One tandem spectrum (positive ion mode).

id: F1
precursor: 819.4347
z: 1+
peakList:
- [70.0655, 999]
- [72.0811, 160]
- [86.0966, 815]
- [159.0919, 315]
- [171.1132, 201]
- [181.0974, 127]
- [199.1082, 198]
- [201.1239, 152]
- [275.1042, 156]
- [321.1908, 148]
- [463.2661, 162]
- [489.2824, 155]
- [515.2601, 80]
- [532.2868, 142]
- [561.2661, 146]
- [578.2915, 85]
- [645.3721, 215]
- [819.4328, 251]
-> C35H60N10NaO11+; most likely C35H60N10O11 as [M+Na]+. No structure assigned. This ion alone may not settle the call. Confidence 0.72. Retention 181 s.
Peak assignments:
819.4328: C35H60N10NaO11+ precursor
201.1239: C9H17N2O3+
199.1082: C9H15N2O3+
181.0974: C9H13N2O2+
171.1132: C8H15N2O2+
159.0919: C10H11N2+
86.0966: C5H12N+
72.0811: C4H10N+
70.0655: C4H8N+

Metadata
Species: Mus musculus
Mass spectrometer: Q Exactive
Extract: methanol-water (1:1)
Method: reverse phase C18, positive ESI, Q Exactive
Project: ABX 3D Mouse Plates 1-16
Tags: 3DMouse
MassIVE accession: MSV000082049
